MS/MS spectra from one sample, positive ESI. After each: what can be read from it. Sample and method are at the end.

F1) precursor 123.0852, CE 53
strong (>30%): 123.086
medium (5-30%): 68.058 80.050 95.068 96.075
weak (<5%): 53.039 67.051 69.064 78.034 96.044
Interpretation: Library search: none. Formula: undetermined. Neutral losses: HCN to 96.075. It comes off at 1304 s.

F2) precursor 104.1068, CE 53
strong (>30%): 60.081 [C3H10N+ loss of C2H4O] 104.107 [C5H14NO+ (precursor)]
medium (5-30%): 58.066 [C3H8N+ loss of C2H6O]
weak (<5%): 59.073 82.916 91.952
Interpretation: Tentatively Choline, C[N+](C)(C)CCO (C5H14NO, [M]+). It comes off at 1304 s.
Candidates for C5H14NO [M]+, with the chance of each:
  Choline, C[N+](C)(C)CCO, p=0.67
  not listed, p=0.33

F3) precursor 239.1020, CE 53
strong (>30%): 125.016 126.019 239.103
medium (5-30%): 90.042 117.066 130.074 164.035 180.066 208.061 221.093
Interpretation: Composition C13H17ClNO+; not identified further. The selected precursor is its M+1 isotope peak. It comes off at 1305 s.

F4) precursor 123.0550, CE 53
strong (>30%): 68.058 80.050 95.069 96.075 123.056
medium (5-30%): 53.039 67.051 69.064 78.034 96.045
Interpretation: Nicotinamide, NC(=O)c1cccnc1; C6H6N2O, [M+H]+. No standard was run. The spectrum may be mixed. It comes off at 1305 s.

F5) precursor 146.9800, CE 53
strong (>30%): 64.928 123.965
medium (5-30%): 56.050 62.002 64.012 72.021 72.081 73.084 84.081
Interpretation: Reads as inorganic or metal-containing ion. It comes off at 1305 s.

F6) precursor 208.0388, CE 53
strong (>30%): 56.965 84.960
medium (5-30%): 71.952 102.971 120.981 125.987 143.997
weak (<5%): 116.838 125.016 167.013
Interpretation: Reads as inorganic or metal-containing ion. It comes off at 1305 s.

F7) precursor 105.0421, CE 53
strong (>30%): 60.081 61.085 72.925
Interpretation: Composition C4H6N2Na+; not identified further. Another ion of the same compound would help confirm this. It comes off at 1308 s.

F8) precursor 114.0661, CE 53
strong (>30%): 114.067 [C4H8N3O+ (precursor)]
medium (5-30%): 68.050 86.071 [C3H8N3+ loss of CO]
Interpretation: Likely formula C4H7N3O ([M+H]+, ion C4H8N3O+). A better scan would help confirm this. It comes off at 1308 s.
Candidates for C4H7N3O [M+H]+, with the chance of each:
  Creatinine, CN1CC(=O)NC1=N, p=0.25
  not listed, p=0.75

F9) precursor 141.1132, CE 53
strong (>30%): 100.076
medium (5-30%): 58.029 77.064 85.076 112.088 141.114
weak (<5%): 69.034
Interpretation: Composition C6H13N4+; not identified further. Much of the strong signal is not assigned to this ion. It comes off at 1308 s.

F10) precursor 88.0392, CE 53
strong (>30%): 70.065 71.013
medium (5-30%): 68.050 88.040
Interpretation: Composition C3H6NO2+; not identified further. The spectrum may be mixed. It comes off at 1308 s.

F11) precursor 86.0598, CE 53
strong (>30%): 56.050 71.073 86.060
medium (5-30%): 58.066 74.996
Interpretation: Likely formula C4H7NO ([M+H]+, ion C4H8NO+). The spectrum may be mixed. It comes off at 1308 s.

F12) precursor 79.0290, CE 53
strong (>30%): 52.019 [C3H2N+ loss of HCN]
medium (5-30%): 56.872 65.706 66.049 75.996
Interpretation: Likely formula C4H2N2 ([M+H]+, ion C4H3N2+). It comes off at 1308 s.
Candidates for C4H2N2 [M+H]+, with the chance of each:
  fumaronitrile, N#CC=CC#N, p=0.12
  not listed, p=0.88

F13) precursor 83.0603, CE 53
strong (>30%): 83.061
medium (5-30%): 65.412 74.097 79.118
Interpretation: Composition C4H7N2+; not identified further. A better scan would help confirm this. It comes off at 1311 s.

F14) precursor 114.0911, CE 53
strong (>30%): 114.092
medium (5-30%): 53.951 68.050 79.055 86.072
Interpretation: Composition C6H12NO+; not identified further. The spectrum may be mixed. It comes off at 1311 s.

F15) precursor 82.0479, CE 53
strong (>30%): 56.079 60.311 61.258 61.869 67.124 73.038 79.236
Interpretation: Composition C4H5N2+; not identified further. The selected precursor is its M+1 isotope peak. It comes off at 1312 s.

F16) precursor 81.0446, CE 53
strong (>30%): 54.034 [C3H4N+ loss of HCN] 81.045 [C4H5N2+ (precursor)]
medium (5-30%): 53.998 54.500 64.365 66.652 68.782
Interpretation: Likely formula C4H4N2 ([M+H]+, ion C4H5N2+). It comes off at 1314 s.
Candidates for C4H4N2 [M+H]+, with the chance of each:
  Pyrimidine, c1cncnc1, p=0.29
  Pyridazine, c1ccnnc1, p=0.07
  Pyrazine, c1cnccn1, p=0.07
  not listed, p=0.57

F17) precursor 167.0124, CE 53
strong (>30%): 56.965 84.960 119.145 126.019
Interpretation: Reads as inorganic or metal-containing ion. A better scan would help confirm this. It comes off at 1314 s.

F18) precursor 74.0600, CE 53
strong (>30%): 56.050 [C3H6N+ loss of H2O] 57.034 [C3H5O+ loss of NH3] 57.070 74.060 [C3H8NO+ (precursor)]
medium (5-30%): 51.824 56.552 57.036 58.065 69.441
Interpretation: Likely formula C3H7NO ([M+H]+, ion C3H8NO+). The spectrum may be mixed. It comes off at 1314 s.
Candidates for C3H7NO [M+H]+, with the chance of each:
  Aminoacetone, CC(=O)CN, p=0.51
  not listed, p=0.49

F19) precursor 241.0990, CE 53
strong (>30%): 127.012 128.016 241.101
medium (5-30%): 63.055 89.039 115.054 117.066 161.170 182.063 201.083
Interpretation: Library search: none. Formula: undetermined. It comes off at 1315 s.

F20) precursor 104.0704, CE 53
strong (>30%): 58.066 [C3H8N+ loss of CH2O2] 60.081 [C3H10N+ loss of CO2]
medium (5-30%): 59.073
weak (<5%): 104.071 [C4H10NO2+ (precursor)]
Interpretation: Likely formula C4H9NO2 ([M+H]+, ion C4H10NO2+). The spectrum may be mixed. It comes off at 1315 s.

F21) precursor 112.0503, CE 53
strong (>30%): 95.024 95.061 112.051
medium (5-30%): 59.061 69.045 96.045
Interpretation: Tentatively Cytosine, N=c1ccnc(O)[nH]1 or a related isomer (C4H5N3O, [M+H]+). It comes off at 1315 s.

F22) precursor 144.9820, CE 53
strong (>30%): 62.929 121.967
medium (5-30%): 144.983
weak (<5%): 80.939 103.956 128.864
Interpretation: Reads as inorganic or metal-containing ion. It comes off at 1318 s.

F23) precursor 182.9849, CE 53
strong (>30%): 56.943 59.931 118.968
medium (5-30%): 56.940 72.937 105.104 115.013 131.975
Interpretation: Reads as inorganic or metal-containing ion. It comes off at 1318 s.

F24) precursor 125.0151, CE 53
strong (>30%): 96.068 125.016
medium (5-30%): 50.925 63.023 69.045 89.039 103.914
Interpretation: Composition C7H6Cl+; not identified further. A better scan would help confirm this. It comes off at 1318 s.

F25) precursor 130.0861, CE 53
strong (>30%): 57.070 [C4H9+ loss of C2H3NO2] 70.066 [C4H8N+ loss of C2H4O2] 74.097 [C4H12N+ loss of C2O2] 84.081 [C5H10N+ loss of CH2O2] 130.087 [C6H12NO2+ (precursor)]
medium (5-30%): 63.068
Interpretation: Likely formula C6H11NO2 ([M+H]+, ion C6H12NO2+). The spectrum may be mixed. It comes off at 1318 s.
Candidates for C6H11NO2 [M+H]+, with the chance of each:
  Pipecolic acid, O=C(O)C1CCCCN1, p=0.34
  not listed, p=0.66

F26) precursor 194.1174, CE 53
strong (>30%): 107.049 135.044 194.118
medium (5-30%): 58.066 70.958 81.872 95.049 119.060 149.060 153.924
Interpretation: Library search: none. Formula: undetermined. Neutral losses: C2H7N to 149.060, C3H9N to 135.044. It comes off at 1318 s.

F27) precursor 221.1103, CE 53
strong (>30%): 90.038 [C3H8NS+] 221.112 [C12H17N2S+ (precursor)]
medium (5-30%): 50.999 71.991 [C2H2NS+] 96.957 117.836 147.092 [C9H11N2+ loss of C3H6S] 164.054 [C9H10NS+ loss of C3H7N]
Interpretation: [M+H]+ of C12H16N2S; probably Xylazine, Cc1cccc(C)c1NC1=NCCCS1 or a near isomer. It comes off at 1318 s.
Candidates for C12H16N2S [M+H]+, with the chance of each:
  Xylazine, Cc1cccc(C)c1NC1=NCCCS1, p=0.37
  N-(2-ethylphenyl)-5,6-dihydro-4H-1,3-thiazin-2-amine, CCc1ccccc1NC1=NCCCS1, p=0.03
  not listed, p=0.60

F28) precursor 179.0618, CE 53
strong (>30%): 125.016 [C7H6Cl+ loss of C4H6]
medium (5-30%): 55.935 55.946 89.039 [C7H5+ loss of C4H7Cl] 99.000 [C5H4Cl+ loss of C6H8] 179.064 [C11H12Cl+ (precursor)]
Interpretation: Tentative composition C11H12Cl+. It comes off at 1318 s.
Candidates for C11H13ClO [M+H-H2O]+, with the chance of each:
  1-(4-chlorophenyl)cyclopentan-1-ol, OC1(c2ccc(Cl)cc2)CCCC1, p=0.13
  1-(2-chlorophenyl)cyclopentan-1-ol, OC1(c2ccccc2Cl)CCCC1, p=0.06
  not listed, p=0.81

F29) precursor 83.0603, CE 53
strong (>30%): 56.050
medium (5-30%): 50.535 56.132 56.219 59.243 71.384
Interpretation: Composition C4H7N2+; not identified further. A better scan would help confirm this. Much of the strong signal is not assigned to this ion. It comes off at 1321 s.

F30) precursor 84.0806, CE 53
strong (>30%): 56.050 [C3H6N+ loss of C2H4] 84.081 [C5H10N+ (precursor)]
medium (5-30%): 63.069 68.045
Interpretation: Likely formula C5H9N ([M+H]+, ion C5H10N+). The spectrum may be mixed. It comes off at 1321 s.
Candidates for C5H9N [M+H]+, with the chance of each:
  Pentanenitrile, CCCCC#N, p=0.20
  1,2,3,6-Tetrahydropyridine, C1=CCNCC1, p=0.09
  2-Methylbutyronitrile, CCC(C)C#N, p=0.03
  not listed, p=0.68

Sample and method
Source: Rattus norvegicus
Acquired on: Thermo Q Exactive Orbitrap
Study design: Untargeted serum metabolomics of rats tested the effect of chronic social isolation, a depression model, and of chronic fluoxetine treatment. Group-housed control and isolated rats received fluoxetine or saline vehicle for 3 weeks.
Treatment: vehicle (saline)
Health: control (group housed)
Material: serum
Time: 3 weeks treatment
This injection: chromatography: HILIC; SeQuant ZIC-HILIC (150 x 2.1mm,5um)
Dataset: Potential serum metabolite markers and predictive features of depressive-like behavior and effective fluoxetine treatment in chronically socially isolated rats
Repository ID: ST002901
